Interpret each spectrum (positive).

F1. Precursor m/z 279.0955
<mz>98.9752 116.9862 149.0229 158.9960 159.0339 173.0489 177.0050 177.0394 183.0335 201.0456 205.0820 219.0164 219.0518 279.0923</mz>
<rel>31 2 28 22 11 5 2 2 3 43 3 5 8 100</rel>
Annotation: [M+H]+ of C18H15OP: Triphenylphosphine oxide, O=P(c1ccccc1)(c1ccccc1)c1ccccc1, or an isomer much like it. RT = 3.5 min

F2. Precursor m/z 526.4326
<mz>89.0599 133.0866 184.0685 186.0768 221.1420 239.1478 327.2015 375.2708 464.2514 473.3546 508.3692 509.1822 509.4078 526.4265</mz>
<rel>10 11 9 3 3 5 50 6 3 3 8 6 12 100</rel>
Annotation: Losses from the precursor: NH3 to 509.4078. Low-mass fragments fit 89.0599 C4H9O2+. Possible markers: 89.0599 (polyethylene glycol unit). RT = 3.1 min

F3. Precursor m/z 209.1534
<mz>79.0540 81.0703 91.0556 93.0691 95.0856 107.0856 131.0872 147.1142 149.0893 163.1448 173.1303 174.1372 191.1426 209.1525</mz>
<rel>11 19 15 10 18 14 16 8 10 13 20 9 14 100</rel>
<ann>"C6H7+" "C6H9+" "C7H7+" "C7H9+" "C7H11+" "C8H11+" "" "" "" "" "" "" "C13H19O+" "C13H21O2+ (precursor)"</ann>
Annotation: Composition C13H21O2+; not identified further. RT = 3.1 min

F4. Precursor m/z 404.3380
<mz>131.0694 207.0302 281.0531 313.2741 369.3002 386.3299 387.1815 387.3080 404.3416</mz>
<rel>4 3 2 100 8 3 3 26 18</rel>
<ann>"" "" "" "C19H37O3+" "C22H41O4+" "" "" "C22H43O5+" "C22H46NO5+ (precursor)"</ann>
Annotation: Ion formula probably C22H46NO5+. RT = 3.5 min

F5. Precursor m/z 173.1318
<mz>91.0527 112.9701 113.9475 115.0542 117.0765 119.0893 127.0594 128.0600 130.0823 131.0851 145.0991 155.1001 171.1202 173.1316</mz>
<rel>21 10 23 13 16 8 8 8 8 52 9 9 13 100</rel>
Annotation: Ion formula probably C13H17+. RT = 3.1 min

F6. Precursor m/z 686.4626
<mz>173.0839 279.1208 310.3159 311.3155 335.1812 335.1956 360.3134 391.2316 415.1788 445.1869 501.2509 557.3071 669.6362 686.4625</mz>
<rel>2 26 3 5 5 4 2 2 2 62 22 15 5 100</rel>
<ann>"" "C15H19O5+" "" "" "C26H23+" "" "" "" "" "C24H29O8+" "C28H37O8+" "C32H45O8+" "" "C40H64NO8+ (precursor)"</ann>
Annotation: C40H64NO8+; most likely C40H60O8 as [M+NH4]+. No structure assigned. RT = 3.7 min.
Chance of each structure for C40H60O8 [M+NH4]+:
CC(C)(C)c1cc(CCC(=O)OCC2(COC(=O)CCc3cc(C(C)(C)C)c(O)c(C(C)(C)C)c3)COCOC2)cc(C(C)(C)C)c1O (in silico), p=0.17
other, p=0.83

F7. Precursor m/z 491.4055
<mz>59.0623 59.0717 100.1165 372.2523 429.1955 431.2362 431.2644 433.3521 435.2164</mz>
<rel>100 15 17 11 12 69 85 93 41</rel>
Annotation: Composition C26H55N2O6+; not identified further. Another ion of the same compound would help confirm this. RT = 3.5 min

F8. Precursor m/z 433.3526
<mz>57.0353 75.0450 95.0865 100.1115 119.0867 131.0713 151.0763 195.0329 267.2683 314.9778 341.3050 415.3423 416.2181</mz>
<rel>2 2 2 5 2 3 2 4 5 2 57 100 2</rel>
<ann>"" "" "" "" "" "" "" "" "C18H35O+" "" "C21H41O3+" "C24H47O5+" ""</ann>
Annotation: [M+H]+ of C24H48O6; a weak lead is 3-(2,3-Dihydroxypropoxy)-2-hydroxypropyl stearate, CCCCCCCCCCCCCCCCCC(=O)OCC(O)COCC(O)CO or something close to it. RT = 3.4 min.
Chance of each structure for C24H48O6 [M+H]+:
3-(2,3-Dihydroxypropoxy)-2-hydroxypropyl stearate, CCCCCCCCCCCCCCCCCC(=O)OCC(O)COCC(O)CO, p=0.64
CCCCCCCCCCCCCCCCCC(=O)OC(CO)COCC(O)CO, p=0.09
[2-(2,3-dihydroxypropoxy)-3-hydroxypropyl] octadecanoate, CCCCCCCCCCCCCCCCCC(=O)OCC(CO)OCC(O)CO, p=0.04
CC(C)CCCCCCCCCCCCCCC(=O)OCC(O)COCC(O)CO, p=0.03
other, p=0.20

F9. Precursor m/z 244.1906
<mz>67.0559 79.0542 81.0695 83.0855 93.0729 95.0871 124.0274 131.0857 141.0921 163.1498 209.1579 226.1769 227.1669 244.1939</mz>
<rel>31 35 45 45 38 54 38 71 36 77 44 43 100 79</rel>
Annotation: Low-mass fragments fit 141.0921 C8H13O2+, 83.0855 C6H11+, 81.0695 C6H9+. RT = 3.1 min

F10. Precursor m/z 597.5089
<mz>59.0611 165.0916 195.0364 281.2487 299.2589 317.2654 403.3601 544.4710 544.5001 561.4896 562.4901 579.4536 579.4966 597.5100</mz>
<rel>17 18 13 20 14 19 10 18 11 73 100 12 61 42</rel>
<ann>"" "C10H13O2+" "" "C18H33O2+" "C18H35O3+" "" "" "" "" "C36H65O4+" "" "" "C36H67O5+" "C36H69O6+ (precursor)"</ann>
Annotation: Ion formula probably C36H69O6+. RT = 3.1 min

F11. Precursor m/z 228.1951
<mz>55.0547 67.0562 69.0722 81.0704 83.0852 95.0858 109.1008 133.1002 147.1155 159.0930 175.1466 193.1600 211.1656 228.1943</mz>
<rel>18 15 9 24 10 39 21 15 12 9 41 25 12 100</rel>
<ann>"C4H7+" "" "" "C6H9+" "C6H11+" "C7H11+" "C8H13+" "C10H13+" "" "" "" "C13H21O+" "" "C13H26NO2+ (precursor)"</ann>
Annotation: Composition C13H26NO2+; not identified further. RT = 3.1 min

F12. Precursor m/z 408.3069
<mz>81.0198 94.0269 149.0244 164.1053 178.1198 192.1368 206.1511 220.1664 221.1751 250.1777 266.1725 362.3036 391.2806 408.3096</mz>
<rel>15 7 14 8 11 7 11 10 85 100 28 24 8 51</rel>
<ann>"" "C3H5NNaO+" "" "C8H15NNaO+" "C9H17NNaO+" "" "C11H21NNaO+" "C12H23NNaO+" "C11H25O4+" "C13H25NNaO2+" "C13H25NNaO3+" "C21H41NNaO2+" "C22H40NaO4+" "C22H43NNaO4+ (precursor)"</ann>
Annotation: Ion formula probably C22H43NNaO4+. Another ion of the same compound would help confirm this. RT = 3.4 min

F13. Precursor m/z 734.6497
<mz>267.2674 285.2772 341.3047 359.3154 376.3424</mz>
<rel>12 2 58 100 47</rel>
<ann>"C18H35O+" "" "C21H41O3+" "C21H43O4+" "C21H46NO4+"</ann>
Annotation: Tentatively the lipid MG 18:0 (C21H42O4, [2M+NH4]+). Another ion of the same compound would help confirm this. RT = 3.7 min

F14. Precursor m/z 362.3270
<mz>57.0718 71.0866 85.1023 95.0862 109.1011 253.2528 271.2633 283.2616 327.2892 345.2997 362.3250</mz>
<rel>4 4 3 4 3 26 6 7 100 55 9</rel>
<ann>"" "" "" "C7H11+" "" "C17H33O+" "C17H35O2+" "C18H35O2+" "C20H39O3+" "C20H41O4+" "C20H44NO4+ (precursor)"</ann>
Annotation: Probably MG 17:0, C20H40O4, as [M+NH4]+. RT = 3.2 min

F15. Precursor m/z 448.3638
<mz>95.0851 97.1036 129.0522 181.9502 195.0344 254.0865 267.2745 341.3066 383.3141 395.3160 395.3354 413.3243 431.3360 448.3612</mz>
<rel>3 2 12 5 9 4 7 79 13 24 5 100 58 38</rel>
<ann>"" "" "" "" "" "" "" "C21H41O3+" "C23H43O4+" "C24H43O4+" "" "C24H45O5+" "C24H47O6+" "C24H50NO6+ (precursor)"</ann>
Annotation: Ion formula probably C24H50NO6+. RT = 3.7 min

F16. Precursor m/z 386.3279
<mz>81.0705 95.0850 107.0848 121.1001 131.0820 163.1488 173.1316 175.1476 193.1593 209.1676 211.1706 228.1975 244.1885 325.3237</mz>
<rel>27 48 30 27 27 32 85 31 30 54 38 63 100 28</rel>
<ann>"C6H9+" "C7H11+" "C8H11+" "C9H13+" "" "C12H19+" "C13H17+" "C13H19+" "C13H21O+" "" "C13H23O2+" "C13H26NO2+" "" ""</ann>
Annotation: Ion formula probably C22H44NO4+. RT = 3.2 min

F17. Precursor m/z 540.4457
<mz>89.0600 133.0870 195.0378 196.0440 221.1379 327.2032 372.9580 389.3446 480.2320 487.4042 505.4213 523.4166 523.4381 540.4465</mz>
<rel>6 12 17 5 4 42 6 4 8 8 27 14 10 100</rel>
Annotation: Ion formula probably C28H62NO8+. RT = 3.2 min

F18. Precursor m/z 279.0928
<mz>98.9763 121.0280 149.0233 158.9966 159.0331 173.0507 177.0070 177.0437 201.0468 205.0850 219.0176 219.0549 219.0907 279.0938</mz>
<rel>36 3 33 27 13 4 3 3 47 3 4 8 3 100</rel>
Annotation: [M+H]+ of C18H15OP: Triphenylphosphine oxide, O=P(c1ccccc1)(c1ccccc1)c1ccccc1, or an isomer much like it. RT = 3.1 min

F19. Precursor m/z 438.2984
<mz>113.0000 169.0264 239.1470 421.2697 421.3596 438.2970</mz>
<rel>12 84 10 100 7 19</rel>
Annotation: Formula candidates: C21H45NO6P+, score 0.80; C26H41NNaO3+, score 0.10. Under C21H45NO6P+: fragments: 421.2697 C21H42O6P+, 169.0264 C4H10O5P+, 113.0000 CH6O4P+. RT = 3.4 min

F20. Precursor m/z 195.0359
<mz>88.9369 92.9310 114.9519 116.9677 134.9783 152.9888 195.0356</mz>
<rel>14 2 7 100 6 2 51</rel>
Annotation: Reads as inorganic or metal-containing ion. RT = 3.1 min

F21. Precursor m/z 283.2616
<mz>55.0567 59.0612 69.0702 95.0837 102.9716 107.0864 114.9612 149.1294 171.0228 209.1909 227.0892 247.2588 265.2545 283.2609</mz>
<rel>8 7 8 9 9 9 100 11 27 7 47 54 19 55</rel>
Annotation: Composition C18H35O2+; not identified further. A better scan would help confirm this. Much of the strong signal is not assigned to this ion. RT = 3.2 min

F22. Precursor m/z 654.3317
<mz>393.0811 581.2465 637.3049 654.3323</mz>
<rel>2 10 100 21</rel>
<ann>"" "C29H43O8P2+" "C33H51O8P2+" "C33H54NO8P2+ (precursor)"</ann>
Annotation: Ion formula probably C33H54NO8P2+. This spectrum alone may not be enough to confirm it. RT = 3.5 min.
Chance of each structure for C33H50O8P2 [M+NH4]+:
CC(C)(C)c1ccc(OP2(=O)OCC3(CO2)COP(=O)(Oc2ccc(C(C)(C)C)cc2C(C)(C)C)OC3)c(C(C)(C)C)c1, p=0.30
other, p=0.70

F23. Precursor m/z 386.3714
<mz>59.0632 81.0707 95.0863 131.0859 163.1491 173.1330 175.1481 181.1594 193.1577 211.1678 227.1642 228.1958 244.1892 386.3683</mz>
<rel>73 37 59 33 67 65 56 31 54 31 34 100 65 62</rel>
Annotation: Low-mass fragments fit 173.1330 C13H17+, 163.1491 C12H19+, 131.0859 C10H11+, 95.0863 C7H11+, 81.0707 C6H9+. RT = 3.4 min

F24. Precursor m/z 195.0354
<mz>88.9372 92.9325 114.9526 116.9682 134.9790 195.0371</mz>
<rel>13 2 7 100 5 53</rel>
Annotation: Reads as inorganic or metal-containing ion. RT = 3.5 min

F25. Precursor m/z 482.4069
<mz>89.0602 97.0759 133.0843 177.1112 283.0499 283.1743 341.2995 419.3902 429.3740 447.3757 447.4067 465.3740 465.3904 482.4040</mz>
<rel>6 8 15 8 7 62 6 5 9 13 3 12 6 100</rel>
<ann>"" "" "" "" "" "C12H27O7+" "" "" "" "" "" "" "" "C25H56NO7+ (precursor)"</ann>
Annotation: C25H56NO7+; most likely C25H52O7 as [M+NH4]+. No structure assigned. A better scan would help confirm this. RT = 3.1 min.
Chance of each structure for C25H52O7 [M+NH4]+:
CCCCCCCCCCCCCOCCOCCOCCOCCOCCOCCO, p=0.16
CCCCCCCCCCCC(C)OCCOCCOCCOCCOCCOCCO (in silico), p=0.04
other, p=0.80

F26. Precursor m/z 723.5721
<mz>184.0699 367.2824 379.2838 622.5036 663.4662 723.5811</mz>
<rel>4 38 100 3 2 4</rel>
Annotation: Formula candidates: C38H79N2O10+, score 0.11. RT = 3.3 min

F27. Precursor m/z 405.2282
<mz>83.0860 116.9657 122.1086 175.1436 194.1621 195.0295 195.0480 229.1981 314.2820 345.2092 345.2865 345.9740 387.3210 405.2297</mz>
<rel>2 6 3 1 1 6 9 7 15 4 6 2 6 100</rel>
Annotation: Losses from the precursor: C2H4O2 to 345.2092, C6H8O6 to 229.1981. Low-mass fragments fit 83.0860 C6H11+. RT = 3.3 min

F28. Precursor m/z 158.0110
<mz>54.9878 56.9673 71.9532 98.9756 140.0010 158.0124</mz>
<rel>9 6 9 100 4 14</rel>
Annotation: Reads as inorganic or metal-containing ion. RT = 3.6 min

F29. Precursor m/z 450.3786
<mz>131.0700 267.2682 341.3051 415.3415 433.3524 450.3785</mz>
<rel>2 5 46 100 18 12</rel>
<ann>"" "" "C21H41O3+" "C24H47O5+" "C24H49O6+" "C24H52NO6+ (precursor)"</ann>
Annotation: [M+NH4]+ of C24H48O6; a weak lead is 3-(2,3-Dihydroxypropoxy)-2-hydroxypropyl stearate, CCCCCCCCCCCCCCCCCC(=O)OCC(O)COCC(O)CO or something close to it. Likely class: Glycerolipids. RT = 3.5 min.
Chance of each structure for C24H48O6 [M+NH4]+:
3-(2,3-Dihydroxypropoxy)-2-hydroxypropyl stearate, CCCCCCCCCCCCCCCCCC(=O)OCC(O)COCC(O)CO, p=0.65
CC(C)CCCCCCCCCCCCCCC(=O)OCC(O)COCC(O)CO, p=0.09
CCCCCCCCCCCCCCCCCC(=O)OC(CO)COCC(O)CO, p=0.04
[2-(2,3-dihydroxypropoxy)-3-hydroxypropyl] octadecanoate, CCCCCCCCCCCCCCCCCC(=O)OCC(CO)OCC(O)CO, p=0.04
other, p=0.18

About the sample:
Source: Homo sapiens
Clinical group: healthy control
Method: positive mode QTOF
Material: fasted plasma
Study: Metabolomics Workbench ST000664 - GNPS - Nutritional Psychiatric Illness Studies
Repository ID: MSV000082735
